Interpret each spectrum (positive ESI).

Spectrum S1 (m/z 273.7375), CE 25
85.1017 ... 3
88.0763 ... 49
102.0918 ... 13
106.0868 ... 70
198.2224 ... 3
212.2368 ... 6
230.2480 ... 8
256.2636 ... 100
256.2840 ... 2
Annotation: Unknown. RT = 63 s

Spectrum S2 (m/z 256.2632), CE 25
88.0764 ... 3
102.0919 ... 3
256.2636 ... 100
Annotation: Likely formula C16H33NO ([M+H]+, ion C16H34NO+). The spectrum may be mixed. RT = 68 s.
Chance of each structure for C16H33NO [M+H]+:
Palmitamide, CCCCCCCCCCCCCCCC(N)=O (0.30)
N-methylpentadecanamide, CCCCCCCCCCCCCCC(=O)NC (0.06)
N-tetradecylacetamide, CCCCCCCCCCCCCCNC(C)=O (0.03)
something else (0.61)
Peaks:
88.0764 C4H10NO+ (loss of C12H24)
102.0919 C5H12NO+ (loss of C11H22)
256.2636 precursor

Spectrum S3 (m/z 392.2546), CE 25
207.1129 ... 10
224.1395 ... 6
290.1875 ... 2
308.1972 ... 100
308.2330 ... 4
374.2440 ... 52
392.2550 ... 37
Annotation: Likely formula C21H33N3O4 ([M+H]+, ion C21H34N3O4+). RT = 66 s

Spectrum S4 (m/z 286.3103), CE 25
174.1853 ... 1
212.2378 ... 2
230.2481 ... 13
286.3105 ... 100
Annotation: Likely formula C18H39NO ([M+H]+, ion C18H40NO+). RT = 68 s.
Peaks:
174.1853 C10H24NO+ (loss of C8H16)
212.2378 C14H30N+ (loss of C4H10O)
230.2481 C14H32NO+ (loss of C4H8)
286.3105 precursor

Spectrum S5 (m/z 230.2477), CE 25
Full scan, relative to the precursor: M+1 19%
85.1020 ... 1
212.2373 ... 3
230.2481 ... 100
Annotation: Ion formula C14H32NO+; adduct and structure open. A better scan would help confirm this. RT = 65 s

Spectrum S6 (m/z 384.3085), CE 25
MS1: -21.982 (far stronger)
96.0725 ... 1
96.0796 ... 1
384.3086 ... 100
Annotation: Ion formula C20H43NNaO4+; adduct and structure open. Another ion of the same compound would help confirm this. RT = 65 s

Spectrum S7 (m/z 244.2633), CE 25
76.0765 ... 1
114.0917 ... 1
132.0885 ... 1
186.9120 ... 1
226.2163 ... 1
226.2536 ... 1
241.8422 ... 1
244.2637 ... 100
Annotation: Best ion formula, uncertain: C15H34NO+. A better scan would help confirm this. RT = 68 s

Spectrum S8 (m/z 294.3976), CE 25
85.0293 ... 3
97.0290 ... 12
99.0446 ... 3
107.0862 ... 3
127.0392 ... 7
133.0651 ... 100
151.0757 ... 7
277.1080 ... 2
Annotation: Not annotated. RT = 63 s

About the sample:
Organism: Homo sapiens
Instrument: Thermo Q Exactive Orbitrap
Run details: blank injection
Method: positive ion mode
Extract: methanol-chloroform lipid extraction
Genotype: control shRNA (shNC)
Strain: RCC4
Medium: DMEM with 10% fetal bovine serum
Material: renal cancer cells
Project: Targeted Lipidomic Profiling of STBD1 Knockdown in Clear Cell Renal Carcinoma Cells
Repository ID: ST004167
